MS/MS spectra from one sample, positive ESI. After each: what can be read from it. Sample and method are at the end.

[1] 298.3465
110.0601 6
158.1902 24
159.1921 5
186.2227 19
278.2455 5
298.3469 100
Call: Ion formula probably C20H44N+. This spectrum alone may not be enough to confirm it. (p = 0.63). Elutes at 6.9 min.
Annotated peaks: 158.1902: C10H24N+; 186.2227: C12H28N+; 298.3469: precursor

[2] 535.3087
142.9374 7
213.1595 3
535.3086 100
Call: Composition C24H48NaO11+; not identified further. This ion alone may not settle the call. Elutes at 4.2 min.

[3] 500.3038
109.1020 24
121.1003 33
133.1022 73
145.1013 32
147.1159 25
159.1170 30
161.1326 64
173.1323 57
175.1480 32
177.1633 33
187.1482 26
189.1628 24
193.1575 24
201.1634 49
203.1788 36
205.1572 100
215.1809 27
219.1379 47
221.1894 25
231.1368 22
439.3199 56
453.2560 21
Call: Ion formula probably C26H46NO6S+. (p = 0.84). Elutes at 4.9 min.
Annotated peaks: 109.1020: C8H13+; 133.1022: C10H13+; 145.1013: C11H13+; 159.1170: C12H15+; 161.1326: C12H17+; 173.1323: C13H17+; 175.1480: C13H19+; 177.1633: C13H21+; 187.1482: C14H19+; 201.1634: C15H21+; 203.1788: C15H23+; 219.1379: C14H19O2+; 221.1894: C15H25O+; 453.2560: C24H39NO5S+•
Structure candidates for C26H45NO6S [M+H]+, most likely first: Taurodeoxycholic acid, CC(CCC(=O)NCCS(=O)(=O)O)C1CCC2C3CCC4CC(O)CCC4(C)C3CC(O)C12C: 0.11; not listed: 0.89

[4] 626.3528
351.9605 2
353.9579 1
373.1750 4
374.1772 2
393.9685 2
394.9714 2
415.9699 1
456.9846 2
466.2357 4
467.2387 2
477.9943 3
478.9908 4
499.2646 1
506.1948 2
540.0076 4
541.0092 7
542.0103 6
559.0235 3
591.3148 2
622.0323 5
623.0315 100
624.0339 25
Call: Composition C32H52NO11+; not identified further. Some main peaks are unassigned, so the spectrum may be mixed. Elutes at 4.1 min.

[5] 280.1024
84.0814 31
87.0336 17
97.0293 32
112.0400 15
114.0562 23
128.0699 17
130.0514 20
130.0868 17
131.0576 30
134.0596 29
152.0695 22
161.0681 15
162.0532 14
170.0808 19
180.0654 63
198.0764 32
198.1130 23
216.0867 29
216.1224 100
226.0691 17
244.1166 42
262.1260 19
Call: Ion C10H18NO8+, likely [M+H]+ of C10H17NO8; structure open. (p = 0.89). Elutes at 0.3 min.
Annotated peaks: 84.0814: C5H10N+; 97.0293: C5H5O2+; 112.0400: C5H6NO2+; 128.0699: C6H10NO2+; 130.0868: C6H12NO2+; 134.0596: C8H8NO+; 170.0808: C8H12NO3+; 180.0654: C9H10NO3+; 198.0764: C9H12NO4+ (loss of CH6O4); 216.0867: C9H14NO5+ (loss of CH2O2 + H2O)

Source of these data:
Organism or sample type: Mus musculus
Mass spectrometer: maXis
Study design: Mice expressing Cre in ChAT or TH neurons were given DREADD stimulation or control injections, and fecal pellets (before and after injection) and cecal content were profiled by metabolomics. The design compares activated versus control mice, across time and gut site.
Preparation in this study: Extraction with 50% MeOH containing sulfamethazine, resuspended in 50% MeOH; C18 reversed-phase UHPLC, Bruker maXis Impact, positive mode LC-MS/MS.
Method: C18 UHPLC maXis positive
Genotype: ChAT-Cre
Latitude and longitude as deposited: 34.15 N, 118.14 W
Treatment: control (no stimulation)
Extract: 50% methanol
Time: post-injection day 10
Material: cecal content
Study: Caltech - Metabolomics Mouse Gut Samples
